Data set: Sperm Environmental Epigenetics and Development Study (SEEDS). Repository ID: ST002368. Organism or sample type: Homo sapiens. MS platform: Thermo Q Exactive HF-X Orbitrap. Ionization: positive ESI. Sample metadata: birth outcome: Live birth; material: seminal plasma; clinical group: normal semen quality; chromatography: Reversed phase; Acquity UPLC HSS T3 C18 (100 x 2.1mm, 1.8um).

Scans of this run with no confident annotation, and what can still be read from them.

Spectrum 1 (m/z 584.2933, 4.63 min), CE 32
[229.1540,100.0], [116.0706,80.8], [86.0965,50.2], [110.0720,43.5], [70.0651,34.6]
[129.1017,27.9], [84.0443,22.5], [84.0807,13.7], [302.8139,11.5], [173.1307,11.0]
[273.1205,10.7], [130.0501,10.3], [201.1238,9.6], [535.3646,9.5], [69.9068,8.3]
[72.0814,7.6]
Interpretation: Tentative composition C26H42N5O10+.
Annotated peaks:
229.1540: C11H21N2O3+
201.1238: C9H17N2O3+
130.0501: C5H8NO3+
129.1017: C6H13N2O+
116.0706: C5H10NO2+
110.0720: C5H8N3+
86.0965: C5H12N+
84.0807: C5H10N+
84.0443: C4H6NO+
72.0814: C4H10N+
70.0651: C4H8N+
Ranked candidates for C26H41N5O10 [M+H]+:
COC(=O)CNC(=O)CNC(=O)C(CC(C)C)NC(=O)C1OC1C(=O)NC(CC(C)C)C(=O)N1CCCC1C(=O)O 0.15
none of these 0.85

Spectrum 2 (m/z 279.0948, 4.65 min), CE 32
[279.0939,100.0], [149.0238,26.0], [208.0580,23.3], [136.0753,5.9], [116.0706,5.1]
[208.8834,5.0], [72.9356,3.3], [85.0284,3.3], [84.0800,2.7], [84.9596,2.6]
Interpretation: By mass alone: 116.0706 C5H10NO2+, 85.0284 C4H5O2+. Candidate ion formulas, none certain: C11H16N2NaO5+ (69% of fragment height). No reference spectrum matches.

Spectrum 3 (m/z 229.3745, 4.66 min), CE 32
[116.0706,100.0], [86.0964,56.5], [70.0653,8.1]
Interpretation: No formula scored well. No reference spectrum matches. The spectrum may be mixed.

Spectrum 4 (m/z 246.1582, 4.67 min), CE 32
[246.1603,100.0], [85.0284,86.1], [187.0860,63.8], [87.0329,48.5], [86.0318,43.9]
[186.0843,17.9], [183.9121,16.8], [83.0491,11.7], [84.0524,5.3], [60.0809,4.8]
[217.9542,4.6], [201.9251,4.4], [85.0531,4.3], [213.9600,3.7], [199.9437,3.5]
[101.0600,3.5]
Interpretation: Mass differences fit C3H9N to 187.0860. By mass alone: 83.0491 C5H7O+, 60.0809 C3H10N+. No formula scored well. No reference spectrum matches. The spectrum may be mixed.

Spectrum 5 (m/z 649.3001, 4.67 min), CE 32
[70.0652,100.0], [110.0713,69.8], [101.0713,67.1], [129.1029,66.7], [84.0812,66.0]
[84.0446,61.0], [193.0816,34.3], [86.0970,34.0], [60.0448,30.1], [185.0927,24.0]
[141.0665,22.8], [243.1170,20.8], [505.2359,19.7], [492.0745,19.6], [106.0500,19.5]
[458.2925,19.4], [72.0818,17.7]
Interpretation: By mass alone: 141.0665 C6H9N2O2+, 129.1029 C6H13N2O+, 110.0713 C5H8N3+, 106.0500 C3H8NO3+, 101.0713 C4H9N2O+, 86.0970 C5H12N+, 84.0812 C5H10N+, 84.0446 C4H6NO+, 70.0652 C4H8N+, 60.0448 C2H6NO+. Often a marker: 110.0713 (histidine immonium), 86.0970 (leucine or isoleucine immonium), 84.0812 (lysine or pipecolate immonium); isomers are possible. No formula scored well. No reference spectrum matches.

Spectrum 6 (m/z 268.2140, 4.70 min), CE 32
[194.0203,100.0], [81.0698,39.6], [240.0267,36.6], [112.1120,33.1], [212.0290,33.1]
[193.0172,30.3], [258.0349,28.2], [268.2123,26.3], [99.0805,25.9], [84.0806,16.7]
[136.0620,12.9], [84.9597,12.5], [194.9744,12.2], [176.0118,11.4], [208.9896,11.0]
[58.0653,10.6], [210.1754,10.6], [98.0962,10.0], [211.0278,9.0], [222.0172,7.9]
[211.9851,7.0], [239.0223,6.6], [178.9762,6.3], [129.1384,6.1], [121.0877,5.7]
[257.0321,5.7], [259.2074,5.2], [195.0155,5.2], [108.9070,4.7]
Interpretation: By mass alone: 129.1384 C7H17N2+, 58.0653 C3H8N+. No formula scored well. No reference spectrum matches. The spectrum may be mixed.

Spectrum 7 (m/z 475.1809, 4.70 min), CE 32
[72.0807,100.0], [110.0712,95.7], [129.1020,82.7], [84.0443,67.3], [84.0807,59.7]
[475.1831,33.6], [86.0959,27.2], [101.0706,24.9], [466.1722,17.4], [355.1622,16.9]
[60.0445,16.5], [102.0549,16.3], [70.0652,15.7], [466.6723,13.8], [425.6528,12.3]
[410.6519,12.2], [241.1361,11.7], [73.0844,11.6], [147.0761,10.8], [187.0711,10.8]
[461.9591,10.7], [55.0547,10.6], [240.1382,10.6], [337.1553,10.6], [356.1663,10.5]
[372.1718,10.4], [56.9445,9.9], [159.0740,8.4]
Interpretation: By mass alone: 147.0761 C5H11N2O3+, 129.1020 C6H13N2O+, 110.0712 C5H8N3+, 102.0549 C4H8NO2+, 101.0706 C4H9N2O+, 86.0959 C5H12N+, 84.0807 C5H10N+, 84.0443 C4H6NO+, 72.0807 C4H10N+, 70.0652 C4H8N+, 60.0445 C2H6NO+, 55.0547 C4H7+. Often a marker: 110.0712 (histidine immonium), 86.0959 (leucine or isoleucine immonium), 84.0807 (lysine or pipecolate immonium); isomers are possible. No formula scored well. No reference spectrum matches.

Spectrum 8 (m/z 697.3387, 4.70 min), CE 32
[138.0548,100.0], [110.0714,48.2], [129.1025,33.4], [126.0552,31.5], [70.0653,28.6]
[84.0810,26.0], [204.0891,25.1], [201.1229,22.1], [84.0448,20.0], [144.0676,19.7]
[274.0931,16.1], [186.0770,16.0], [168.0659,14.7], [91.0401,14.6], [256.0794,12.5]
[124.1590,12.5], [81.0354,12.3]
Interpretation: By mass alone: 168.0659 C8H10NO3+, 138.0548 C7H8NO2+, 129.1025 C6H13N2O+, 126.0552 C6H8NO2+, 110.0714 C5H8N3+, 84.0810 C5H10N+, 84.0448 C4H6NO+, 70.0653 C4H8N+. Often a marker: 110.0714 (histidine immonium), 84.0810 (lysine or pipecolate immonium), 84.0448 (glutamate or glutamine fragment); isomers are possible. No formula scored well. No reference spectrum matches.

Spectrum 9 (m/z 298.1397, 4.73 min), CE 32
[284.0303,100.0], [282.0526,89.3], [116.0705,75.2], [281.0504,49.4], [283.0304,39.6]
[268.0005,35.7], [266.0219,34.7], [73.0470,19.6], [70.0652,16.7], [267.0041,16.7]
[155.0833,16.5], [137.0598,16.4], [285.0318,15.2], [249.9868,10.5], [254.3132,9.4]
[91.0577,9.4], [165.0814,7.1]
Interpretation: By mass alone: 116.0705 C5H10NO2+, 70.0652 C4H8N+. Often a marker: 70.0652 (proline immonium); isomers are possible. No formula scored well. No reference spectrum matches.

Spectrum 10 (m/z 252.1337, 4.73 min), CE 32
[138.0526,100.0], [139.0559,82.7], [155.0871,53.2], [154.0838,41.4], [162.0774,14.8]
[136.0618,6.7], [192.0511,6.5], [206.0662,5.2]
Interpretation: No formula scored well. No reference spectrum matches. The spectrum may be mixed.

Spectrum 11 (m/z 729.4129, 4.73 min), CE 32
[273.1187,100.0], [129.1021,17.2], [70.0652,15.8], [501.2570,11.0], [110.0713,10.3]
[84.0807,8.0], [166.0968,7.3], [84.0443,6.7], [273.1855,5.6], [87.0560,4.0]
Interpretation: By mass alone: 129.1021 C6H13N2O+, 110.0713 C5H8N3+, 84.0807 C5H10N+, 84.0443 C4H6NO+, 70.0652 C4H8N+. Often a marker: 70.0652 (proline immonium); isomers are possible. No formula scored well. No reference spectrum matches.

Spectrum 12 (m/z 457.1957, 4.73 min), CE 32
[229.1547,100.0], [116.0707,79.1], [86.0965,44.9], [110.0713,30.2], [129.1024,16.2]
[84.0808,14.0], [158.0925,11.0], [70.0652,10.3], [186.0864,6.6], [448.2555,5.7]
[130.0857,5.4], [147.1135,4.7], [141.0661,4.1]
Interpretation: By mass alone: 158.0925 C6H12N3O2+, 129.1024 C6H13N2O+, 116.0707 C5H10NO2+, 110.0713 C5H8N3+, 86.0965 C5H12N+, 84.0808 C5H10N+, 70.0652 C4H8N+. Often a marker: 110.0713 (histidine immonium), 86.0965 (leucine or isoleucine immonium); isomers are possible. Candidate ion formulas, none certain: C23H26N6NaO3+ (89% of fragment height). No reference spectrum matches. The spectrum may be mixed.

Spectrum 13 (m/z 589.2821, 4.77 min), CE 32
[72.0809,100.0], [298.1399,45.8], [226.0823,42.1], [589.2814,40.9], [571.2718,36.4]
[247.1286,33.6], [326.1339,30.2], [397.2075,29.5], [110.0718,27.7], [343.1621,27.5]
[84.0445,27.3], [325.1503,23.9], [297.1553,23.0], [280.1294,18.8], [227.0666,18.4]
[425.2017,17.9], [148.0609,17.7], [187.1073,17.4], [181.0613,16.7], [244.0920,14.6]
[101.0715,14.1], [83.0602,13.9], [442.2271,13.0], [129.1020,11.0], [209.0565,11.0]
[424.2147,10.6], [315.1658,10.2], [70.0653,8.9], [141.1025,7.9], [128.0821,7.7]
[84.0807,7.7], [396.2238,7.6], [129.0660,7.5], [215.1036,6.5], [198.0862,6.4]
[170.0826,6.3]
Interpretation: Mass differences fit H2O to 571.2718. By mass alone: 148.0609 C5H10NO4+, 141.1025 C7H13N2O+, 129.1020 C6H13N2O+, 129.0660 C5H9N2O2+, 128.0821 C5H10N3O+, 110.0718 C5H8N3+, 101.0715 C4H9N2O+, 84.0807 C5H10N+, 84.0445 C4H6NO+, 83.0602 C4H7N2+, 72.0809 C4H10N+, 70.0653 C4H8N+. Often a marker: 110.0718 (histidine immonium), 84.0445 (glutamate or glutamine fragment); isomers are possible. No formula scored well. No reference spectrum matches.

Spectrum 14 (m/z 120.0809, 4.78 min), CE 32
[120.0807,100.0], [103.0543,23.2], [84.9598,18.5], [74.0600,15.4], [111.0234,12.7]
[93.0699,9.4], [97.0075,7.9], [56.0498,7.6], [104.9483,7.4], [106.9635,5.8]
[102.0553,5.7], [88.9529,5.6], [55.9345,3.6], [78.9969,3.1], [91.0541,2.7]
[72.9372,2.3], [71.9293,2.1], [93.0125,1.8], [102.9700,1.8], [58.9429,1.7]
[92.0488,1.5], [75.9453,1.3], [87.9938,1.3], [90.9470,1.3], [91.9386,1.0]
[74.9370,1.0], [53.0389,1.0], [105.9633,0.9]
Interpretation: The ion is C8H10N+. Possibly formed in the source. The spectrum may be mixed.

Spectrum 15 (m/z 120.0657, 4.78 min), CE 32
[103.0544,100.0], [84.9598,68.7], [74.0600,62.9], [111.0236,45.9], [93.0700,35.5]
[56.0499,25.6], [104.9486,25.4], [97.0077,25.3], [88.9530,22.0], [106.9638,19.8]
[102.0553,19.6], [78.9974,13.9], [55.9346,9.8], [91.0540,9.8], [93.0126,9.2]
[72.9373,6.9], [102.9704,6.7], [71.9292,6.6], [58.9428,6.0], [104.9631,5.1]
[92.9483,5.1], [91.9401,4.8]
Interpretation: Tentative composition C4H10NO3+. Another ion of the same compound would help confirm this. The spectrum may be mixed.

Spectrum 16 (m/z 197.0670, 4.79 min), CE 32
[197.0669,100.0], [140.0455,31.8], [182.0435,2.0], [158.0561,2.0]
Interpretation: [M+H]+ of C7H8N4O3; best candidate, uncertain: 1,7-dimethyluric acid, Cn1c(=O)[nH]c2[nH]c(=O)n(C)c2c1=O. Class: Imidazopyrimidines.
Annotated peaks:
197.0669: precursor
158.0561: C5H8N3O3+ (loss of C2HN)
140.0455: C5H6N3O2+ (loss of C2H3NO)
Ranked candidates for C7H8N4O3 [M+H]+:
1,7-dimethyluric acid, Cn1c(=O)[nH]c2[nH]c(=O)n(C)c2c1=O 0.59
6,8-dihydroxy-3,7-dimethylpurin-2-one, Cn1c(=O)[nH]c(=O)c2c1[nH]c(=O)n2C 0.03
none of these 0.38
